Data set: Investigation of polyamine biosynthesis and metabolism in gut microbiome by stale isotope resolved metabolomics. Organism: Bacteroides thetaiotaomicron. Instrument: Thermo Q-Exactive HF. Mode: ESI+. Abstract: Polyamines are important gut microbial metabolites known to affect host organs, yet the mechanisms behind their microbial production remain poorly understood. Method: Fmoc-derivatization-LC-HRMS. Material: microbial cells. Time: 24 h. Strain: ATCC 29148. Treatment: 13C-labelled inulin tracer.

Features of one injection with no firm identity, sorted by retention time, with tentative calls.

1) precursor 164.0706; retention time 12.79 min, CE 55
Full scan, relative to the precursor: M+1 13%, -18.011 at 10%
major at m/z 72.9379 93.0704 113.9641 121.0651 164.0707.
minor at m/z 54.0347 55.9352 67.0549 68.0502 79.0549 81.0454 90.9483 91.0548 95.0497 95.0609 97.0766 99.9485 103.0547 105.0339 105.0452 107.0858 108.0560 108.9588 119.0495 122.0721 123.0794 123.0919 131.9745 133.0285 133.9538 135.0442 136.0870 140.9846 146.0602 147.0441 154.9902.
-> Likely formula C9H9NO2 ([M+H]+, ion C9H10NO2+).
Chance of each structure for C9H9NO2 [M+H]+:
4-(2-isocyanatoethyl)phenol, O=C=NCCc1ccc(O)cc1, p=13%
other, p=87%
Peak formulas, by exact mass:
54.0347 C3H4N+
91.0548 C7H7+
93.0704 C7H9+
95.0497 C6H7O+
103.0547 C8H7+
105.0339 C7H5O+
119.0495 C8H7O+
121.0651 C8H9O+
133.0285 C8H5O2+
135.0442 C8H7O2+
146.0602 C9H8NO+
164.0707 C9H10NO2+ precursor

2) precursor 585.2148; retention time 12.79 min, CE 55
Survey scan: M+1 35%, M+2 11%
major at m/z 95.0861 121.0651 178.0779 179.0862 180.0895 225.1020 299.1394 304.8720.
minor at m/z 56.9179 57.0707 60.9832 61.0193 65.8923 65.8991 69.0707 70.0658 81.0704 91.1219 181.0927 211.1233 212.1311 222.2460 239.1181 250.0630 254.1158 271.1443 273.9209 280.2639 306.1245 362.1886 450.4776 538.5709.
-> Likely formula C35H34N2O4 ([M+K]+, ion C35H34KN2O4+). This ion alone may not settle the call.
Peak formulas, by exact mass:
57.0707 C4H9+
69.0707 C5H9+
70.0658 C4H8N+
81.0704 C6H9+
95.0861 C7H11+
121.0651 C8H9O+
178.0779 C14H10+•
179.0862 C14H11+
211.1233 C14H15N2+
212.1311 C14H16N2+•
239.1181 C15H15N2O+
250.0630 C14H13KNO+
254.1158 C11H21KNO3+
271.1443 C16H19N2O2+
299.1394 C17H19N2O3+
306.1245 C15H23KO4+•

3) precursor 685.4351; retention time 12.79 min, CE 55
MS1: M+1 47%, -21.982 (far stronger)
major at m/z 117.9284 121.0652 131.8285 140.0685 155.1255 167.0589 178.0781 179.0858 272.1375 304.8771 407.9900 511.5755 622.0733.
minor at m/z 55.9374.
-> Composition C42H63NaO4P+; not identified further. This ion alone may not settle the call. Much of the strong signal is not assigned to this ion.

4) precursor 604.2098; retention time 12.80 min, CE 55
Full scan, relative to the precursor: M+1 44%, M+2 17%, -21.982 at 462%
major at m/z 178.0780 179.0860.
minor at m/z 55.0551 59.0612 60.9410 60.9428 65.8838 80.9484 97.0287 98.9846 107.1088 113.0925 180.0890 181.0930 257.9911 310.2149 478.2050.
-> Likely formula C38H31NO5 ([M+Na]+, ion C38H31NNaO5+). This ion alone may not settle the call.
Peak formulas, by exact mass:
55.0551 C4H7+
97.0287 C5H5O2+
178.0780 C14H10+•
179.0860 C14H11+

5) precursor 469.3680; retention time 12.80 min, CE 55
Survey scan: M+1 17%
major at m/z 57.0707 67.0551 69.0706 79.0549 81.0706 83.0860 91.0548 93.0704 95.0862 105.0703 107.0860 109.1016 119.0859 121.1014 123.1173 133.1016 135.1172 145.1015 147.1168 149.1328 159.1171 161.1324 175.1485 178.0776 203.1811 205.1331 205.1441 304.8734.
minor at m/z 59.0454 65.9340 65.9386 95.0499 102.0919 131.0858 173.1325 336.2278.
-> Likely formula C31H48O3 ([M+H]+, ion C31H49O3+). Class: Prenol lipids.
Peak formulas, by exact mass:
57.0707 C4H9+
67.0551 C5H7+
69.0706 C5H9+
79.0549 C6H7+
81.0706 C6H9+
83.0860 C6H11+
91.0548 C7H7+
93.0704 C7H9+
95.0499 C6H7O+
95.0862 C7H11+
105.0703 C8H9+
107.0860 C8H11+
109.1016 C8H13+
119.0859 C9H11+
121.1014 C9H13+
123.1173 C9H15+
131.0858 C10H11+
133.1016 C10H13+
135.1172 C10H15+
145.1015 C11H13+
147.1168 C11H15+
149.1328 C11H17+
159.1171 C12H15+
161.1324 C12H17+
173.1325 C13H17+
175.1485 C13H19+
178.0776 C14H10+•
203.1811 C15H23+

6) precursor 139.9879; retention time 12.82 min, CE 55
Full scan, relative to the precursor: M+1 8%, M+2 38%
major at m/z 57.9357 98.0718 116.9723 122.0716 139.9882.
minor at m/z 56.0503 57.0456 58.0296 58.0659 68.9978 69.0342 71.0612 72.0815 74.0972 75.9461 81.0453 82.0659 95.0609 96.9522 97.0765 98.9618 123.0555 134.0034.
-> Reads as nickel adduct ion (NiC4H6N2+).

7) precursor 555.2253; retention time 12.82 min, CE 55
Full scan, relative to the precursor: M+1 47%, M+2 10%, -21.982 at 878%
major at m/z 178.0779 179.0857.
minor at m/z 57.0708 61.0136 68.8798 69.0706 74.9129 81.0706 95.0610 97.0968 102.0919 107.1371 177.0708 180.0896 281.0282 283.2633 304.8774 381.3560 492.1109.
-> Likely formula C34H32N2O4 ([M+Na]+, ion C34H32N2NaO4+). This ion alone may not settle the call.
Peak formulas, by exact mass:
95.0610 C5H7N2+
178.0779 C14H10+•
179.0857 C14H11+

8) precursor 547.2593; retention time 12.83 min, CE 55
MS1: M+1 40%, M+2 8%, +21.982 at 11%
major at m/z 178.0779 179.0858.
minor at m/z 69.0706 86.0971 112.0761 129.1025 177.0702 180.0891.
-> Tentative composition C35H35N2O4+.
Peak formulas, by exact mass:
69.0706 C5H9+
86.0971 C5H12N+
178.0779 C14H10+•
179.0858 C14H11+

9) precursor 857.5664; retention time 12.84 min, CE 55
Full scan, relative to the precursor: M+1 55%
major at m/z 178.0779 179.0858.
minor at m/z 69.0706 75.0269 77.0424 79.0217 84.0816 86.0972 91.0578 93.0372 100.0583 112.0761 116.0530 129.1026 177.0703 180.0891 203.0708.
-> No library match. No formula scored well. Low-mass fragments fit 86.0972 C5H12N+, 69.0706 C5H9+.

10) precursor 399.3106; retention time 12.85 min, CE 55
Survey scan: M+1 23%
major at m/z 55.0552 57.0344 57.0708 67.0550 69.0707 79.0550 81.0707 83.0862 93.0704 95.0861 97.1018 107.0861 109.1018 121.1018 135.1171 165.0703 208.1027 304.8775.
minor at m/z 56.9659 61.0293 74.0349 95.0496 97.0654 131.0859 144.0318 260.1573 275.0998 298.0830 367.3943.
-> Likely formula C23H42O5 ([M+H]+, ion C23H43O5+). Class: Glycerolipids.
Peak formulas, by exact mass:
55.0552 C4H7+
57.0344 C3H5O+
57.0708 C4H9+
61.0293 C2H5O2+
67.0550 C5H7+
69.0707 C5H9+
79.0550 C6H7+
81.0707 C6H9+
83.0862 C6H11+
93.0704 C7H9+
95.0496 C6H7O+
95.0861 C7H11+
97.0654 C6H9O+
97.1018 C7H13+
107.0861 C8H11+
109.1018 C8H13+
121.1018 C9H13+
131.0859 C10H11+
135.1171 C10H15+

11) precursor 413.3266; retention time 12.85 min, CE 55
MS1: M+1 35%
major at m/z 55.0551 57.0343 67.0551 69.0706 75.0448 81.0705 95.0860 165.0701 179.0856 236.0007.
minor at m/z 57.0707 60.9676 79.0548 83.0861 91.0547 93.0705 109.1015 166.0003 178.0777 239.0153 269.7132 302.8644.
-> Composition C24H45O5+; not identified further. Class: Glycerolipids.
Peak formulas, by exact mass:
55.0551 C4H7+
57.0343 C3H5O+
57.0707 C4H9+
67.0551 C5H7+
69.0706 C5H9+
75.0448 C3H7O2+
79.0548 C6H7+
81.0705 C6H9+
83.0861 C6H11+
91.0547 C7H7+
93.0705 C7H9+
95.0860 C7H11+
109.1015 C8H13+

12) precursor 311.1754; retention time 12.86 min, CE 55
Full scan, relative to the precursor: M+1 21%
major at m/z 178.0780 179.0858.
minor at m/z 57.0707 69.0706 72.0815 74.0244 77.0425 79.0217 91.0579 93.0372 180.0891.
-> [M+H]+ of C19H22N2O2; a weak lead is NCCCCNC(=O)OCC1c2ccccc2-c2ccccc21 or something close to it. Class: Fluorenes.
Chance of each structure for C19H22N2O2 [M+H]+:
NCCCCNC(=O)OCC1c2ccccc2-c2ccccc21, p=46%
other, p=54%
Peak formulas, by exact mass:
72.0815 C4H10N+
178.0780 C14H10+•
179.0858 C14H11+

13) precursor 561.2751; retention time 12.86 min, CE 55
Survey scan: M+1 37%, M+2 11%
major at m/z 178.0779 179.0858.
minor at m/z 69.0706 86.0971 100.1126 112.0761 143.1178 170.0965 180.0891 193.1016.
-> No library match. Formula candidates: C36H37N2O4+ (88% of fragment height). If right, neutral C36H36N2O4, [M+H]+. Assuming C36H37N2O4+: peaks explained: 179.0858 C14H11+, 100.1126 C6H14N+, 86.0971 C5H12N+.

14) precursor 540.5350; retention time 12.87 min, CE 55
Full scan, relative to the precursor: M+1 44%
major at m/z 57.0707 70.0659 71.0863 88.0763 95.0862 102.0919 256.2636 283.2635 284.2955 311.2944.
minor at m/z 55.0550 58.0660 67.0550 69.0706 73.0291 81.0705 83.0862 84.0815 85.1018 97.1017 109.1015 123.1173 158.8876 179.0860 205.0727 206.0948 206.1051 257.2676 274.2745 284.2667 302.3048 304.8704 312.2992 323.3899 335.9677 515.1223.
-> Composition C34H70NO3+; not identified further. Class: Fatty Acyls.
Peak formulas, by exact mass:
55.0550 C4H7+
57.0707 C4H9+
58.0660 C3H8N+
67.0550 C5H7+
69.0706 C5H9+
70.0659 C4H8N+
71.0863 C5H11+
73.0291 C3H5O2+
81.0705 C6H9+
83.0862 C6H11+
84.0815 C5H10N+
85.1018 C6H13+
88.0763 C4H10NO+
95.0862 C7H11+
97.1017 C7H13+
102.0919 C5H12NO+
109.1015 C8H13+
123.1173 C9H15+
256.2636 C16H34NO+
274.2745 C16H36NO2+
283.2635 C18H35O2+
284.2955 C18H38NO+

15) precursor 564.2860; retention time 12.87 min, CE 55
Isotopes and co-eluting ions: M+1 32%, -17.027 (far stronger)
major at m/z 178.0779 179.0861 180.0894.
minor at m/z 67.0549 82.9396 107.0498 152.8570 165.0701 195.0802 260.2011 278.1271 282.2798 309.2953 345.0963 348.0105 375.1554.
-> Tentative composition C35H38N3O4+. This ion alone may not settle the call.
Peak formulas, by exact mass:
67.0549 C5H7+
107.0498 C7H7O+
165.0701 C13H9+
178.0779 C14H10+•
179.0861 C14H11+
260.2011 C17H26NO+

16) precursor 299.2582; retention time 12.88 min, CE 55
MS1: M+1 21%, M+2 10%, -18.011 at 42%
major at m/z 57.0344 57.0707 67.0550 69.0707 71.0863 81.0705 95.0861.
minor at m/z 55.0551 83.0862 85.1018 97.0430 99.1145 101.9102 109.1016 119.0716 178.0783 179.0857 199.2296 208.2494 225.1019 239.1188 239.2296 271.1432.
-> A weak lead: MG 15:0, C18H36O4, [M+H-H2O]+.
Peak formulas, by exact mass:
55.0551 C4H7+
57.0344 C3H5O+
57.0707 C4H9+
67.0550 C5H7+
69.0707 C5H9+
71.0863 C5H11+
81.0705 C6H9+
83.0862 C6H11+
85.1018 C6H13+
95.0861 C7H11+
109.1016 C8H13+
119.0716 C5H11O3+
